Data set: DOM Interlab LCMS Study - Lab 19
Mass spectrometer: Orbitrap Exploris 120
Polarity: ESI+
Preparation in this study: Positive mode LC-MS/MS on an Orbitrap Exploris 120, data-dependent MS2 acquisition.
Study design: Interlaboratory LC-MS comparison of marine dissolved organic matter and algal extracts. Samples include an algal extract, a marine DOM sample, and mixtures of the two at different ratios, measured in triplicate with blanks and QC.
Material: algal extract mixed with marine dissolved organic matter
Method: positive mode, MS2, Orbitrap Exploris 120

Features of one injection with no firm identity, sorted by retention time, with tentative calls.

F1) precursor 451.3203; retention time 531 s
451.320 10 C30H43O3+ (precursor)
268.263 100
202.078 22
137.096 8
133.101 7 C10H13+
125.096 11 C8H13O+
123.117 8
123.080 18
121.101 13
119.085 8 C9H11+
115.075 8 C6H11O2+
113.060 10 C6H9O2+
111.080 9 C7H11O+
111.044 8 C6H7O2+
109.101 15 C8H13+
109.065 9 C7H9O+
107.085 11 C8H11+
101.060 8 C5H9O2+
99.044 18 C5H7O2+
97.065 23 C6H9O+
95.085 17 C7H11+
95.049 8 C6H7O+
93.070 11 C7H9+
83.086 9 C6H11+
81.070 13 C6H9+
69.070 9 C5H9+
67.054 7 C5H7+
59.049 8 C3H7O+
Assignment: Ion formula probably C30H43O3+. The call may need more than this one scan. Confidence 0.58.

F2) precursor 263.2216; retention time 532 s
245.154 2
202.078 11
151.096 38 C6H15O4+
147.117 1
137.096 1
133.086 11
130.086 5
123.080 1
121.101 1
119.085 1
109.101 2
107.070 4 C4H11O3+
95.085 1
89.060 100
81.070 1
71.086 27 C5H11+
59.049 3
57.070 19 C4H9+
Assignment: [M+H]+ of C14H30O4; best candidate, uncertain: 2-[2-(2-octoxyethoxy)ethoxy]ethanol, CCCCCCCCOCCOCCOCCO. Class: Organooxygen compounds. Confidence 0.69.
Possible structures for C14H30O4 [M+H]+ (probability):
  2-[2-(2-octoxyethoxy)ethoxy]ethanol, CCCCCCCCOCCOCCOCCO (0.69)
  2-[2-[2-(2-ethylhexoxy)ethoxy]ethoxy]ethanol, CCCCC(CC)COCCOCCOCCO (0.04)
  something else (0.27)

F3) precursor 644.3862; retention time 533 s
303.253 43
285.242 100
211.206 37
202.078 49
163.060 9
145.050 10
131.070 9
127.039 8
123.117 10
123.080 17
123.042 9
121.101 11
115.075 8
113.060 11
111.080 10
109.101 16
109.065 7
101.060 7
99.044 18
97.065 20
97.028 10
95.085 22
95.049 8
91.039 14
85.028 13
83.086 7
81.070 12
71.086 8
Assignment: By mass alone: 163.060 C6H11O5+, 145.050 C6H9O4+, 131.070 C6H11O3+, 127.039 C6H7O3+, 115.075 C6H11O2+, 113.060 C6H9O2+, 111.080 C7H11O+, 109.101 C8H13+, 109.065 C7H9O+, 101.060 C5H9O2+, 99.044 C5H7O2+, 97.065 C6H9O+, 97.028 C5H5O2+, 95.085 C7H11+, 95.049 C6H7O+, 91.039 C3H7O3+, 85.028 C4H5O2+, 83.086 C6H11+, 81.070 C6H9+, 71.086 C5H11+.
